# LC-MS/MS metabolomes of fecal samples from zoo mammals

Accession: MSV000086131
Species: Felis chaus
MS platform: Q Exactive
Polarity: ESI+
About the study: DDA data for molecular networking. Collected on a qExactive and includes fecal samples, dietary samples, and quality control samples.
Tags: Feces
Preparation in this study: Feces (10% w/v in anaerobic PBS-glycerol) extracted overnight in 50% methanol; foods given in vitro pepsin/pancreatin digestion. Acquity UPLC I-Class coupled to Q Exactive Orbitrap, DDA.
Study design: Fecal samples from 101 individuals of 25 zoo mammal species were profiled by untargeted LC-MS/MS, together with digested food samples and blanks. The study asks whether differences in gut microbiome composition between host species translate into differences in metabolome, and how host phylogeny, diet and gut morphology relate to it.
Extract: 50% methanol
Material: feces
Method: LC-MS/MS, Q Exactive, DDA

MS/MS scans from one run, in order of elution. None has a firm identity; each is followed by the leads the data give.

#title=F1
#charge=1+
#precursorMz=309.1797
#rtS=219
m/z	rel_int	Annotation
55.055	0.07	C4H7+
83.085	0.17	C6H11+
126.091	1.00	C7H12NO+
166.086	0.27	C9H12NO2+
291.170	0.33	C16H23N2O3+ (H2O lost)
Likely formula C16H24N2O4 ([M+H]+, ion C16H25N2O4+). This scan alone may not settle the call.
Ranked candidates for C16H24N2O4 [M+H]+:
  COC(=O)C(CC(C)C)NC(=O)C(N)Cc1ccc(O)cc1 (in silico) 19%
  not listed 81%

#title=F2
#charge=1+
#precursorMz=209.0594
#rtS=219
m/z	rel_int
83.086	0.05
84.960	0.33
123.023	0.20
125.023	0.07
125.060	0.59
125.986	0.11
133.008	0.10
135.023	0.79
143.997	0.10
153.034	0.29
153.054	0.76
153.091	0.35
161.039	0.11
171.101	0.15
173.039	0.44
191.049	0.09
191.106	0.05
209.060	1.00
Ion formula probably C14H9O2+. May be an in-source fragment.

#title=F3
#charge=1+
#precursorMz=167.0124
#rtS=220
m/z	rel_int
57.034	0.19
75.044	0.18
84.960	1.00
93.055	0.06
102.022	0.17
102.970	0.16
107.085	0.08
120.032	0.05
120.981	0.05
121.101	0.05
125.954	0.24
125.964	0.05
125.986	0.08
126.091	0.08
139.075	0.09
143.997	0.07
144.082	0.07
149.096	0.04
Likely inorganic or metal-containing ion. This scan alone may not settle the call.

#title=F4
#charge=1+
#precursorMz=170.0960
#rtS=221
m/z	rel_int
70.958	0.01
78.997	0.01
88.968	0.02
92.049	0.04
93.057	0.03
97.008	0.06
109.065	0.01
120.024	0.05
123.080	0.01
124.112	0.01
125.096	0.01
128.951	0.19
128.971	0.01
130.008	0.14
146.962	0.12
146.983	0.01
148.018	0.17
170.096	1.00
Ion formula probably C12H12N+.

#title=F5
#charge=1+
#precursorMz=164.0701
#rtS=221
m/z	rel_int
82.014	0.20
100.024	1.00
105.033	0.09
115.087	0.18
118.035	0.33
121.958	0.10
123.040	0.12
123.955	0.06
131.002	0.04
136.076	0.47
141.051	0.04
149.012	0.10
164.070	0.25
Composition C9H10NO2+; not identified further. This ion alone may not settle the call. Some main peaks are unassigned, so the spectrum may be mixed.

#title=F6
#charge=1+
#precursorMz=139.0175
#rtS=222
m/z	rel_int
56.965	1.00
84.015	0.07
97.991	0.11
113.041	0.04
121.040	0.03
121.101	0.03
Probably not a sample metabolite as such: calcium adduct ion, CaC4H7N2O+.

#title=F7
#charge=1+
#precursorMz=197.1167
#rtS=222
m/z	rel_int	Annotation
72.937	0.04
93.070	0.07	C7H9+
107.085	0.28	C8H11+ (C3H6O3 lost)
108.081	0.03
113.964	0.33
114.965	0.04
131.974	0.10
133.035	0.05
133.101	0.23	C10H13+ (CH2O2 + H2O lost)
135.117	0.56	C10H15+ (CH2O3 lost)
151.112	0.04	C10H15O+ (CH2O2 lost)
155.974	0.04
156.051	0.04
161.096	0.28	C11H13O+ (2 H2O lost)
169.086	0.06	C9H13O3+ (C2H4 lost)
179.107	1.00	C11H15O2+ (H2O lost)
197.117	0.85	C11H17O3+ precursor
[M+H]+ of C11H16O3, probably Loliolide, CC1(C)CC(O)CC2(C)OC(=O)C=C12. Likely class: Benzofurans.
Ranked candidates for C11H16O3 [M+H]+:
  Loliolide, CC1(C)CC(O)CC2(C)OC(=O)C=C12 82%
  not listed 18%

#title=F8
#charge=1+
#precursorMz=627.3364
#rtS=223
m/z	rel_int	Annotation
138.091	0.19	C8H12NO+
180.102	0.13	C10H14NO2+
289.154	0.31	C16H21N2O3+
301.154	0.21	C17H21N2O3+
303.170	0.20	C17H23N2O3+
331.128	0.12	C17H19N2O5+
377.171	0.80	C19H25N2O6+
431.204	0.14	C22H29N3O6+•
454.230	0.14	C22H34N2O8+•
466.232	0.39	C23H34N2O8+•
469.220	0.25	C25H31N3O6+•
472.245	0.15	C25H34N3O6+
484.244	0.27	C26H34N3O6+
488.240	0.15
502.254	1.00	C26H36N3O7+
574.289	0.18	C33H40N3O6+ (2 H2O + NH3 lost)
591.315	0.17
609.330	0.08	C33H45N4O7+ (H2O lost)
Likely formula C33H46N4O8 ([M+H]+, ion C33H47N4O8+). Likely class: Tetrapyrroles and derivatives.

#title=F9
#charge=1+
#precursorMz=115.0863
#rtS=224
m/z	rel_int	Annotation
56.050	0.03	C3H6N+ (C2H5NO lost)
58.065	0.21	C3H8N+ (C2H3NO lost)
87.092	0.14	C4H11N2+ (CO lost)
115.087	1.00	C5H11N2O+ precursor
[M+H]+ of C5H10N2O; best candidate, uncertain: 1,3-Dimethyl-2-imidazolidinone, CN1CCN(C)C1=O.
Ranked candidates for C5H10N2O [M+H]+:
  1,3-Dimethyl-2-imidazolidinone, CN1CCN(C)C1=O 68%
  1-methylpiperazin-2-one, CN1CCNCC1=O 7%
  not listed 25%

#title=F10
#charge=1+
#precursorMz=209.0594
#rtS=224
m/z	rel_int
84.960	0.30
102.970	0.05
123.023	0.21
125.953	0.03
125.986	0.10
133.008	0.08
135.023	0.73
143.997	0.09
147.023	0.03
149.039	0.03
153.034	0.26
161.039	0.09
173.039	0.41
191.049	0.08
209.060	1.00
Losses from the precursor: H2O to 191.049, 2 H2O to 173.039.

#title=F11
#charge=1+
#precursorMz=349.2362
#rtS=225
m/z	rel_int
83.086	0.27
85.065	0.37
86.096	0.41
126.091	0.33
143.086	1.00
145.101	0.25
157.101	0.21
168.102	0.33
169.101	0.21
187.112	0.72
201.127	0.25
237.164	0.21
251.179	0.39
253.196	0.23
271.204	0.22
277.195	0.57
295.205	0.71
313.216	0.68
Losses from the precursor: 2 H2O to 313.216, 3 H2O to 295.205. Small ions: 157.101 C12H13+, 145.101 C11H13+, 143.086 C11H11+, 126.091 C7H12NO+, 86.096 C5H12N+, 85.065 C5H9O+, 83.086 C6H11+.

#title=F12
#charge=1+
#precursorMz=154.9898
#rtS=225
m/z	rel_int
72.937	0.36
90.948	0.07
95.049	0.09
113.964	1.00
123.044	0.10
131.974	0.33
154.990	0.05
Likely inorganic or metal-containing ion.

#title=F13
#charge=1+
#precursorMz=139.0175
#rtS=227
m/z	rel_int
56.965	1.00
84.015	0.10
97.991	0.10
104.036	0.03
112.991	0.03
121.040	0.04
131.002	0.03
Probably not a sample metabolite as such: calcium adduct ion, CaC4H7N2O+.

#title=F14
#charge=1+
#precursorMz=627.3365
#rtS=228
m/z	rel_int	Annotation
138.091	0.15	C8H12NO+
180.102	0.16	C10H14NO2+
289.154	0.34	C16H21N2O3+
299.139	0.22	C17H19N2O3+
301.156	0.34	C17H21N2O3+
303.169	0.41	C17H23N2O3+
359.159	0.16	C19H23N2O5+
377.171	0.61	C19H25N2O6+
454.235	0.20	C25H32N3O5+
466.233	1.00	C26H32N3O5+
469.221	0.15	C27H33O7+
470.228	0.17	C25H32N3O6+
472.243	0.17	C25H34N3O6+
484.243	0.39	C26H34N3O6+
502.254	0.67	C26H36N3O7+
574.290	0.16	C33H40N3O6+ (2 H2O + NH3 lost)
591.316	0.32
609.328	0.21	C33H45N4O7+ (H2O lost)
Likely formula C33H46N4O8 ([M+H]+, ion C33H47N4O8+). Likely class: Tetrapyrroles and derivatives.

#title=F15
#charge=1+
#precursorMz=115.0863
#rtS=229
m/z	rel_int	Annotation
56.050	0.03	C3H6N+ (C2H5NO lost)
58.065	0.22	C3H8N+ (C2H3NO lost)
87.092	0.14	C4H11N2+ (CO lost)
115.087	1.00	C5H11N2O+ precursor
[M+H]+ of C5H10N2O; best candidate, uncertain: 1,3-Dimethyl-2-imidazolidinone, CN1CCN(C)C1=O.
Ranked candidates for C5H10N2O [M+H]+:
  1,3-Dimethyl-2-imidazolidinone, CN1CCN(C)C1=O 68%
  1-methylpiperazin-2-one, CN1CCNCC1=O 7%
  not listed 25%

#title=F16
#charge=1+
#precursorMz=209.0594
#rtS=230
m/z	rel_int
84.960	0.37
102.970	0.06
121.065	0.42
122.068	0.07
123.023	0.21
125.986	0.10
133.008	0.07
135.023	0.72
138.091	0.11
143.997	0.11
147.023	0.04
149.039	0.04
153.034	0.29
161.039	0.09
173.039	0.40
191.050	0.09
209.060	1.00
Probably not a sample metabolite as such: calcium adduct ion, CaC8H13N2O2+.

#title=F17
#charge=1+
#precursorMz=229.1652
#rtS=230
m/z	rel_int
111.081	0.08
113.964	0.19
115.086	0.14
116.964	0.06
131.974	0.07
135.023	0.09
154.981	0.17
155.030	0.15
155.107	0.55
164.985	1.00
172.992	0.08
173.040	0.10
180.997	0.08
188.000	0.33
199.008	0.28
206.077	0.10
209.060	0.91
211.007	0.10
Composition C10H21N4O2+; not identified further. This scan alone may not settle the call.

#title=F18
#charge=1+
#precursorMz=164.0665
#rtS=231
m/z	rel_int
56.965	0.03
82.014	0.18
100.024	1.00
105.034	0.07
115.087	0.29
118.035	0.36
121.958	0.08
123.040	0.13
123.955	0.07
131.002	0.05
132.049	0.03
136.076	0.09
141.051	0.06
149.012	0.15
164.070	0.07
Unassigned.

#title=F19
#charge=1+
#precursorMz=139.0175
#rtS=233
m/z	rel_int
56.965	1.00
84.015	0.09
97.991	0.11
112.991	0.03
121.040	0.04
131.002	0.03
Probably not a sample metabolite as such: calcium adduct ion, CaC4H7N2O+.

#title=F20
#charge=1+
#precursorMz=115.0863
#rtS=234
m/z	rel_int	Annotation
56.050	0.03	C3H6N+ (C2H5NO lost)
58.065	0.22	C3H8N+ (C2H3NO lost)
87.092	0.14	C4H11N2+ (CO lost)
115.087	1.00	C5H11N2O+ precursor
[M+H]+ of C5H10N2O; best candidate, uncertain: 1,3-Dimethyl-2-imidazolidinone, CN1CCN(C)C1=O.
Ranked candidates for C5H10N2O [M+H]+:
  1,3-Dimethyl-2-imidazolidinone, CN1CCN(C)C1=O 68%
  1-methylpiperazin-2-one, CN1CCNCC1=O 7%
  not listed 25%

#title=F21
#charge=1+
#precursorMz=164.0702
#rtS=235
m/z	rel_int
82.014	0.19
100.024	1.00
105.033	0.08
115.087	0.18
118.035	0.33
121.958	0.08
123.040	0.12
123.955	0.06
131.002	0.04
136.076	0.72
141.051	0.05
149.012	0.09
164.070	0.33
Composition C9H10NO2+; not identified further. This scan alone may not settle the call. Some main peaks are unassigned, so the spectrum may be mixed.

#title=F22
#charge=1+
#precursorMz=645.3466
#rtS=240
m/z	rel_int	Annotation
126.091	0.06	C7H12NO+
180.102	0.04
303.171	0.03
347.160	0.08	C18H23N2O5+
359.160	0.07	C19H23N2O5+
361.174	0.03
363.154	0.03
377.170	1.00	C19H25N2O6+
466.233	0.15	C26H32N3O5+
484.242	0.08
502.255	0.13	C26H36N3O7+
Likely formula C33H48N4O9 ([M+H]+, ion C33H49N4O9+).

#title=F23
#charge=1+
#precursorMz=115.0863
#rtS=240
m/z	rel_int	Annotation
56.050	0.03	C3H6N+ (C2H5NO lost)
58.065	0.22	C3H8N+ (C2H3NO lost)
87.092	0.15	C4H11N2+ (CO lost)
115.087	1.00	C5H11N2O+ precursor
[M+H]+ of C5H10N2O; best candidate, uncertain: 1,3-Dimethyl-2-imidazolidinone, CN1CCN(C)C1=O.
Ranked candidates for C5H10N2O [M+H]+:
  1,3-Dimethyl-2-imidazolidinone, CN1CCN(C)C1=O 68%
  1-methylpiperazin-2-one, CN1CCNCC1=O 7%
  not listed 25%

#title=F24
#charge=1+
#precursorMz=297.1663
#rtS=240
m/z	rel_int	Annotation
54.006	0.01
83.085	0.02	C6H11+
84.914	0.01
89.866	0.01
113.071	0.01
126.091	0.04
131.901	0.01
133.101	0.01	C10H13+
139.036	0.02	C5H8NaO3+
141.052	0.12	C5H10NaO3+
171.021	0.01
175.008	0.01
187.016	0.02
201.072	0.05
236.128	0.02
244.168	0.01
279.156	0.02	C14H24NaO4+ (H2O lost)
297.167	1.00	C14H26NaO5+ precursor
Ion formula probably C14H26NaO5+. This scan alone may not settle the call.

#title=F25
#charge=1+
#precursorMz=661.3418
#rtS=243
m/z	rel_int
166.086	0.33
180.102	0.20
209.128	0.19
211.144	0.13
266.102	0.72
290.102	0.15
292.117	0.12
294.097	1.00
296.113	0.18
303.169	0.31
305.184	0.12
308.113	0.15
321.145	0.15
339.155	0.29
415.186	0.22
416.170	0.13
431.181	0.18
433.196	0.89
Tentative formulas, best first: C33H49N4O10+, score 0.13.
